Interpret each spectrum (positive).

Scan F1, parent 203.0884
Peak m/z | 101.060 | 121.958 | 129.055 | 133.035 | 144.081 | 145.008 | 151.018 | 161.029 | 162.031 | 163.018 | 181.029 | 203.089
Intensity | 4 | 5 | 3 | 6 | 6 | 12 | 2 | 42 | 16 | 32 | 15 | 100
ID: Ion formula probably C7H16NaO5+. Another ion of the same compound would help confirm this. Much of the strong signal is not assigned to this ion. Observed at 2.8 min.

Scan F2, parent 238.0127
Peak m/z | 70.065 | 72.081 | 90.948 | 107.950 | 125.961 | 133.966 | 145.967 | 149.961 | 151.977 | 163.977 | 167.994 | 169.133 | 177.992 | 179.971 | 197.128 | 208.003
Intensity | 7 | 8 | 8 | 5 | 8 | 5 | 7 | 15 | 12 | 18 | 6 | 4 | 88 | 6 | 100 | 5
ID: Likely iron adduct ion: FeC6H14O6+. Observed at 2.9 min.

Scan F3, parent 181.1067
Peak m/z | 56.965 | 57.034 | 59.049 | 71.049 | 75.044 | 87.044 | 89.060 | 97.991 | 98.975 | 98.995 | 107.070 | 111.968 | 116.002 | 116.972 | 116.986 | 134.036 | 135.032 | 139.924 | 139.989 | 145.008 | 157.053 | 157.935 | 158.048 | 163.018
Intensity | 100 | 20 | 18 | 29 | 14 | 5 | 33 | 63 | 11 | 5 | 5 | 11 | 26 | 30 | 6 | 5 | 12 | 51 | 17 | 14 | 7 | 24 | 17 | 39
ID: Ion C7H17O5+, likely [M+H]+ of C7H16O5; structure open. Much of the strong signal is not assigned to this ion. Observed at 2.9 min.

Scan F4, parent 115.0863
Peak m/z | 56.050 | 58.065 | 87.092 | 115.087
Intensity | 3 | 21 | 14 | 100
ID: [M+H]+ of C5H10N2O; best candidate, uncertain: 1,3-Dimethyl-2-imidazolidinone, CN1CCN(C)C1=O. Observed at 2.9 min.
Peaks: 56.050 C3H6N+ (loss of C2H5NO); 58.065 C3H8N+ (loss of C2H3NO); 87.092 C4H11N2+ (loss of CO); 115.087 C5H11N2O+ (precursor)
Possible structures for C5H10N2O [M+H]+ (probability): 1,3-Dimethyl-2-imidazolidinone, CN1CCN(C)C1=O 0.68; 1-methylpiperazin-2-one, CN1CCNCC1=O 0.07; other 0.25

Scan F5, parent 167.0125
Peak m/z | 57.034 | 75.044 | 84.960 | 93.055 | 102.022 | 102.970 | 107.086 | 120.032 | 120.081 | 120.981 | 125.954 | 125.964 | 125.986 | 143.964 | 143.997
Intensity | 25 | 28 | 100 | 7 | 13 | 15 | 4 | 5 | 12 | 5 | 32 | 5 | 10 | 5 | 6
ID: Likely inorganic or metal-containing ion. A better scan would help confirm this. Observed at 3.0 min.

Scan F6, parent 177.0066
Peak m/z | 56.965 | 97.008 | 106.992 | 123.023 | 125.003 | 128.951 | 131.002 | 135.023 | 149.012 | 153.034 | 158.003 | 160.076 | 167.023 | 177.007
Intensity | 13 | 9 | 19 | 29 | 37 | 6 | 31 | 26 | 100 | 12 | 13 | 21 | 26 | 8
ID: Likely calcium adduct ion: CaC5H8NO2Na+. Observed at 2.8 min.

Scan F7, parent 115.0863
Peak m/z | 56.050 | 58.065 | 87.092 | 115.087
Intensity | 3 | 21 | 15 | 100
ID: [M+H]+ of C5H10N2O; best candidate, uncertain: 1,3-Dimethyl-2-imidazolidinone, CN1CCN(C)C1=O. Observed at 2.9 min.
Peaks: 56.050 C3H6N+ (loss of C2H5NO); 58.065 C3H8N+ (loss of C2H3NO); 87.092 C4H11N2+ (loss of CO); 115.087 C5H11N2O+ (precursor)
Possible structures for C5H10N2O [M+H]+ (probability): 1,3-Dimethyl-2-imidazolidinone, CN1CCN(C)C1=O 0.68; 1-methylpiperazin-2-one, CN1CCNCC1=O 0.07; other 0.25

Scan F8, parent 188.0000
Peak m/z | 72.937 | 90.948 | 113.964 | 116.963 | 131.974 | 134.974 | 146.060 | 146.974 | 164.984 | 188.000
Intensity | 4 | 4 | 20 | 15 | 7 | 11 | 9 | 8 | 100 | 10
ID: Likely inorganic or metal-containing ion. Observed at 2.8 min.

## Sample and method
Source: Felis margarita
MS platform: Q Exactive
Extract: 50% methanol
Method: LC-MS/MS, Q Exactive, DDA
Material: feces
Project: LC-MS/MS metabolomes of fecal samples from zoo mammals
